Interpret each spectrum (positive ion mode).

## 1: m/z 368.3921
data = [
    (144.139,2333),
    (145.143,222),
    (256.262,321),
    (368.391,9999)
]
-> [M+H]+ of C24H49NO; a weak lead is 14-methyl-N-octylpentadecanamide, CCCCCCCCNC(=O)CCCCCCCCCCCCC(C)C or something close to it. Likely class: Fatty Acyls. Eluted at 10.3 min.
Peak assignments: 144.139 C8H18NO+; 256.262 C16H34NO+; 368.391 C24H50NO+ precursor

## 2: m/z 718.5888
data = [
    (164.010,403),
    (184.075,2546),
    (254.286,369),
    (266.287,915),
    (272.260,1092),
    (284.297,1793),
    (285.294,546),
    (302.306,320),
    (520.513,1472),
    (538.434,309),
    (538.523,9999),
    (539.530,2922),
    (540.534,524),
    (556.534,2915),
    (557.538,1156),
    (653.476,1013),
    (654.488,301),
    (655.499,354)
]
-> Likely the lipid HexCer 34:0;O3 (C40H79NO9, [M+H]+). Eluted at 10.5 min.
Peak assignments: 184.075 C12H10NO+; 266.287 C18H36N+; 272.260 C16H34NO2+; 284.297 C18H38NO+; 520.513 C34H66NO2+; 538.523 C34H68NO3+; 556.534 C34H70NO4+

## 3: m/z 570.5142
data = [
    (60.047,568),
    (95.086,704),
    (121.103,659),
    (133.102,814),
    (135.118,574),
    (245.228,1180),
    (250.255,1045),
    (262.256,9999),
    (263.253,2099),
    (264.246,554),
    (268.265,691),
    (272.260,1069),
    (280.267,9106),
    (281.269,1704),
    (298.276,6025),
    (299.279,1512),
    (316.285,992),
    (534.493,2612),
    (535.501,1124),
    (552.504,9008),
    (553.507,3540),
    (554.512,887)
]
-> Likely formula C34H67NO5 ([M+H]+, ion C34H68NO5+). Eluted at 10.4 min.
Peak assignments: 95.086 C7H11+; 133.102 C10H13+; 135.118 C10H15+; 245.228 C18H29+; 250.255 C17H32N+; 262.256 C18H32N+; 268.265 C17H34NO+; 272.260 C16H34NO2+; 298.276 C18H36NO2+; 316.285 C18H38NO3+; 534.493 C34H64NO3+; 552.504 C34H66NO4+

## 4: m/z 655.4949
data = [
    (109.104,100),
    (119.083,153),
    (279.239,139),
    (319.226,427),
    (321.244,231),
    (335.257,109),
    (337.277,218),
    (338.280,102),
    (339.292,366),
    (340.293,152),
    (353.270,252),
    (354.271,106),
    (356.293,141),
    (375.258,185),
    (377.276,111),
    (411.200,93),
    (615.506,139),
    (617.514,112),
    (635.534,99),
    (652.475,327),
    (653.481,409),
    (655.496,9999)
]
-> Likely formula C39H68O6 ([M+Na]+, ion C39H68NaO6+). Likely class: Glycerolipids. This scan alone may not settle the call. Eluted at 10.4 min.
Peak assignments: 321.244 C20H33O3+; 337.277 C21H37O3+; 339.292 C21H39O3+; 353.270 C21H37O4+; 655.496 C39H68NaO6+ precursor

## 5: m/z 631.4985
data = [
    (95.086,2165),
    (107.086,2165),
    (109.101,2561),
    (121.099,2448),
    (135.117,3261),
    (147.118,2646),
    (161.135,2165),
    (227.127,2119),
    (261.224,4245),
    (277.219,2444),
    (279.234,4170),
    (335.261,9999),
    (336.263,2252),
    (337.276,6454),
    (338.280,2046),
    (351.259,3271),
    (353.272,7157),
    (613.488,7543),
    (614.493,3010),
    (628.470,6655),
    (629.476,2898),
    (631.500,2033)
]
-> Tentative composition C39H67O6+. Eluted at 10.5 min.
Peak assignments: 95.086 C7H11+; 107.086 C8H11+; 109.101 C8H13+; 121.099 C9H13+; 135.117 C10H15+; 147.118 C11H15+; 227.127 C12H19O4+; 261.224 C18H29O+; 277.219 C18H29O2+; 279.234 C18H31O2+; 335.261 C21H35O3+; 337.276 C21H37O3+; 353.272 C21H37O4+; 613.488 C39H65O5+; 631.500 C39H67O6+ precursor

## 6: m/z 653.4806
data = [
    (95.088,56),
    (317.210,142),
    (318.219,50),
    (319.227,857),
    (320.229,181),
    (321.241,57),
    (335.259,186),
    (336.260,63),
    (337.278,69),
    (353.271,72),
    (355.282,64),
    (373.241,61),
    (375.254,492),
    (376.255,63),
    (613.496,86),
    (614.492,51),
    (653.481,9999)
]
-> Tentative composition C39H66NaO6+. Eluted at 10.5 min.
Peak assignments: 335.259 C21H35O3+; 353.271 C21H37O4+; 373.241 C23H33O4+; 653.481 C39H66NaO6+ precursor

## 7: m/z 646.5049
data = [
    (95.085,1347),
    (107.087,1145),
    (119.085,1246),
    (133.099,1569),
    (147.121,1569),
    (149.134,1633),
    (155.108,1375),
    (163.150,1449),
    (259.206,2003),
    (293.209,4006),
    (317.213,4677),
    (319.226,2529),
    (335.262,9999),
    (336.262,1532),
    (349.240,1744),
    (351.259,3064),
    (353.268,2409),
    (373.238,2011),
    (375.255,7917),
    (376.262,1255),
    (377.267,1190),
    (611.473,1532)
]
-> Tentative composition C39H68NO6+. Eluted at 10.3 min.
Peak assignments: 95.085 C7H11+; 107.087 C8H11+; 119.085 C9H11+; 163.150 C12H19+; 259.206 C18H27O+; 293.209 C18H29O3+; 317.213 C20H29O3+; 319.226 C20H31O3+; 353.268 C21H37O4+; 373.238 C23H33O4+; 375.255 C23H35O4+; 377.267 C23H37O4+; 611.473 C39H63O5+

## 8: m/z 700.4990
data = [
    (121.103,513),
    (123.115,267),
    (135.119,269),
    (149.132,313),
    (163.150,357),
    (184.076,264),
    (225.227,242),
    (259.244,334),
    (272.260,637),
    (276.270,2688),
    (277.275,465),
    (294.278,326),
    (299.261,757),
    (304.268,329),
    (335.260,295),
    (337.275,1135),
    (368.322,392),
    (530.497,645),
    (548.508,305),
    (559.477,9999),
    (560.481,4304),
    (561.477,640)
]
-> Likely formula C38H70NO8P ([M+H]+, ion C38H71NO8P+). This scan alone may not settle the call. Eluted at 10.4 min.
Peak assignments: 121.103 C9H13+; 272.260 C16H34NO2+; 276.270 C19H34N+; 337.275 C21H37O3+; 559.477 C36H63O4+

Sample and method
Source given for the study: food fermentation metagenome
Mass spectrometer: maXis
Preparation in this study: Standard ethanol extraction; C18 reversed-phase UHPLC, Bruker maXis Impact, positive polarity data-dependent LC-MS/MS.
Food description: raw lentil tempeh
Material: Tempeh_fermented_soybean_product
Method: maXis Impact, C18 RP-UHPLC, positive mode LC-MS/MS
Extract: ethanol
Study: GFOP - Food - Plate4 fermented
